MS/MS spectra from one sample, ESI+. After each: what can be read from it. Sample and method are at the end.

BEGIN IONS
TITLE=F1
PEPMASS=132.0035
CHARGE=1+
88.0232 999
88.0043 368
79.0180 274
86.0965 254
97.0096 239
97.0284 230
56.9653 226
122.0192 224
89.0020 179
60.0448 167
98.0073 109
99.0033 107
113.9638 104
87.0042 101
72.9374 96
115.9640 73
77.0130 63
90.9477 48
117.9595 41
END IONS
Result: No confident match or formula. RT = 240 s

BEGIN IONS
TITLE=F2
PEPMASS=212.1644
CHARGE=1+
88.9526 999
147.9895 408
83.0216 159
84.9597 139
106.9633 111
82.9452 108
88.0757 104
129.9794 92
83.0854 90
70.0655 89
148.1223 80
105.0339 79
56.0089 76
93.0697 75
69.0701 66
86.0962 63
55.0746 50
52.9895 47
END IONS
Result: Ion formula C12H22NO2+; adduct and structure open. This ion alone may not settle the call. Some main peaks are unassigned, so the spectrum may be mixed. RT = 240 s

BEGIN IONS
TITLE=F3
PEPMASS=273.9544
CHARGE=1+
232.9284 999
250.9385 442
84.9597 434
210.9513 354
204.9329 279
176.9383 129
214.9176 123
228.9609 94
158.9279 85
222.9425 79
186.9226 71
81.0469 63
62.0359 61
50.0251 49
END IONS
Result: Likely inorganic or metal-containing ion. Estimated probability 0.80. RT = 244 s

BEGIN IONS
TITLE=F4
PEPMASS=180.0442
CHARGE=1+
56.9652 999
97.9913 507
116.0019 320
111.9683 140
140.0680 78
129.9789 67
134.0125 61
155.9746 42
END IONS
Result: Probably not a sample metabolite as such: calcium adduct ion, CaC6H10N3O+. Estimated probability 0.52. RT = 244 s

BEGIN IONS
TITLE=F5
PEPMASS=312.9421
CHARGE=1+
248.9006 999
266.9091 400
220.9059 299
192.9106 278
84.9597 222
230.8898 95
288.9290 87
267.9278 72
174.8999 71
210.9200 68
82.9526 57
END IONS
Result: Likely inorganic or metal-containing ion. Estimated probability 0.80. RT = 250 s

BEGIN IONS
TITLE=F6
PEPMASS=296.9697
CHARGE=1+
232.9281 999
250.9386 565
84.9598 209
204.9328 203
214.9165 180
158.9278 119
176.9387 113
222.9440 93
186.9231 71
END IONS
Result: Likely inorganic or metal-containing ion. Estimated probability 0.80. RT = 254 s

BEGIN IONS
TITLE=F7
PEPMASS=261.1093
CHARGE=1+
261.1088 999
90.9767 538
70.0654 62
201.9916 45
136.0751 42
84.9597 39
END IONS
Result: Likely inorganic or metal-containing ion. A better scan would help confirm this. Estimated probability 0.78. RT = 255 s

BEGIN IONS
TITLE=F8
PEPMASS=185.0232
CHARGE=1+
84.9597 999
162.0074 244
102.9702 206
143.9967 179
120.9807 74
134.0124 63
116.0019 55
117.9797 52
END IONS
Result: Probably not a sample metabolite as such: calcium adduct ion, CaC5H9N2O3+. Estimated probability 0.93. RT = 256 s

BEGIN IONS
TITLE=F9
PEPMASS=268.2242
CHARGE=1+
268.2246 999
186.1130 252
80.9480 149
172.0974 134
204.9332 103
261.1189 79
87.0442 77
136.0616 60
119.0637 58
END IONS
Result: Ion formula probably C14H31NNaO2+. This ion alone may not settle the call. RT = 257 s

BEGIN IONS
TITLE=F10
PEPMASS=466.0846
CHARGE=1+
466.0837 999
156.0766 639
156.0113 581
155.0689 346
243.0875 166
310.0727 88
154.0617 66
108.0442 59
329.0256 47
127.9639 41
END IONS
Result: Likely COc1cc(NS(=O)(=O)c2ccc(NS(=O)(=O)c3ccc(N)cc3)cc2)nc(OC)n1 (C18H19N5O6S2, [M+H]+). Class: Benzene and substituted derivatives. Estimated probability 0.74. RT = 258 s.
Peaks:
108.0442 C6H6NO+
154.0617 C6H8N3O2+ (piece *Nc1cc(OC)nc(OC)n1)
155.0689 C6H9N3O2+•
156.0113 C6H6NO2S+ (piece *S(=O)(=O)c1ccc(N)cc1)
156.0766 C6H10N3O2+ (piece *Nc1cc(OC)nc(OC)n1)
310.0727 C12H14N4O4S+•
329.0256 C12H13N2O5S2+
466.0837 C18H20N5O6S2+ (precursor)
Possible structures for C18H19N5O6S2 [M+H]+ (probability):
COc1cc(NS(=O)(=O)c2ccc(NS(=O)(=O)c3ccc(N)cc3)cc2)nc(OC)n1, p=74%
not listed, p=26%

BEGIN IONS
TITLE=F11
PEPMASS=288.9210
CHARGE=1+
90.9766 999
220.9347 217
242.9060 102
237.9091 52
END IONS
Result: Likely inorganic or metal-containing ion. Estimated probability 0.80. RT = 258 s

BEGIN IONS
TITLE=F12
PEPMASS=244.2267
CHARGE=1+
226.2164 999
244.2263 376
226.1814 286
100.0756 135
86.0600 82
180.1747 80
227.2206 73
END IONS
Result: Ion C14H30NO2+, likely [M+H]+ of C14H29NO2; structure open. Estimated probability 0.85. RT = 263 s.
Peaks:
86.0600 C4H8NO+
100.0756 C5H10NO+
180.1747 C12H22N+ (loss of C2H8O2)
226.2164 C14H28NO+ (loss of H2O)
244.2263 C14H30NO2+ (precursor)

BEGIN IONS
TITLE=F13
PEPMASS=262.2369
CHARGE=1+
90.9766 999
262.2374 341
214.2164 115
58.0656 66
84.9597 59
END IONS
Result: Ion formula C14H32NO3+; adduct and structure open. A better scan would help confirm this. Some main peaks are unassigned, so the spectrum may be mixed. RT = 264 s

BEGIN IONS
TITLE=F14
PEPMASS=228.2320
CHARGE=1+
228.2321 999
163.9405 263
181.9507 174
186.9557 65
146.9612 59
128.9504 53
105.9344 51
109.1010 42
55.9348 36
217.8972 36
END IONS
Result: Likely inorganic or metal-containing ion. Estimated probability 0.80. RT = 269 s

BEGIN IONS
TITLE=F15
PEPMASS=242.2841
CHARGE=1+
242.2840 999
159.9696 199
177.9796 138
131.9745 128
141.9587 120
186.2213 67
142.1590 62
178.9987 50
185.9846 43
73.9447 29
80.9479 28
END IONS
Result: Ion formula probably C16H36N+. RT = 271 s

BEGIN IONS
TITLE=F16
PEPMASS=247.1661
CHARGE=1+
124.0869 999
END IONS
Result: Ion formula probably C12H19N6+. A better scan would help confirm this. Estimated probability 0.71. RT = 271 s.
Peaks:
124.0869 C6H10N3+

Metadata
Acquired on: Q Exactive
Run type: blank
Study: SEED - Fpr1
Keywords: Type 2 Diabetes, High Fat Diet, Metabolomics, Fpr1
